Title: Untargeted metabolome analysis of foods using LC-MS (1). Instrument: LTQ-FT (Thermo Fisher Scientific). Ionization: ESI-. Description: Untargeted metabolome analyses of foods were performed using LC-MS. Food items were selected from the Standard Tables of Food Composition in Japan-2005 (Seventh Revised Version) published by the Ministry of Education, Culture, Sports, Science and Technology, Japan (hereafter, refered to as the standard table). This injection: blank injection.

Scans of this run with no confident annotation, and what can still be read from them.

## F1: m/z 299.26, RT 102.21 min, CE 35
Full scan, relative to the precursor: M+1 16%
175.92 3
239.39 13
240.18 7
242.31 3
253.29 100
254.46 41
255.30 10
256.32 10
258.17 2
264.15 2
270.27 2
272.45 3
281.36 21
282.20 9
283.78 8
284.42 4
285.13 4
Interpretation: Tentative composition C18H35O3-. This scan alone may not settle the call.

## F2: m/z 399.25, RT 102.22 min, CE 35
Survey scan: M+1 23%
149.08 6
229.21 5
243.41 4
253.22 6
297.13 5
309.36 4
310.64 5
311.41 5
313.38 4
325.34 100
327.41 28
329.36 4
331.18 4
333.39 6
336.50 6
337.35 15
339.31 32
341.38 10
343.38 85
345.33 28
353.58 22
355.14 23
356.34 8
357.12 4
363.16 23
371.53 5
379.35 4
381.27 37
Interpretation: Tentative composition C25H35O4-. This spectrum alone may not be enough to confirm it.

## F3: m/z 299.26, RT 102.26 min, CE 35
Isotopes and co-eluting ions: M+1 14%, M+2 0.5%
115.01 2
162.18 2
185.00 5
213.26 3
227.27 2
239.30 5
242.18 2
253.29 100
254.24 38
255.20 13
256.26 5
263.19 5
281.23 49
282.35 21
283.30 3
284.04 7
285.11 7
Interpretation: Tentative composition C18H35O3-. This scan alone may not settle the call.

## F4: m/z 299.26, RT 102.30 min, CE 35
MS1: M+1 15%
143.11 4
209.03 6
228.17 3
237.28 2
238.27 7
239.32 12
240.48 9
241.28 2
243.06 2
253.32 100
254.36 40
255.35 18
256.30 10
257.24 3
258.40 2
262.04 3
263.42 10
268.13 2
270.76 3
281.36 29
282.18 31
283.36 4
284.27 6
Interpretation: Tentative composition C18H35O3-. This scan alone may not settle the call.

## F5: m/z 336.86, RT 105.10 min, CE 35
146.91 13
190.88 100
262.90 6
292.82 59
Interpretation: Reads as inorganic or metal-containing ion. This scan alone may not settle the call.

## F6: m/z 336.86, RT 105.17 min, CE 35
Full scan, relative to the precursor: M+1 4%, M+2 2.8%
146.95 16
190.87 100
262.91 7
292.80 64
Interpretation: Reads as inorganic or metal-containing ion. This scan alone may not settle the call.

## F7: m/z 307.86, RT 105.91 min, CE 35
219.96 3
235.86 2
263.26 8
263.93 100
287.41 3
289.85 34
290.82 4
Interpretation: Reads as inorganic or metal-containing ion. This scan alone may not settle the call.
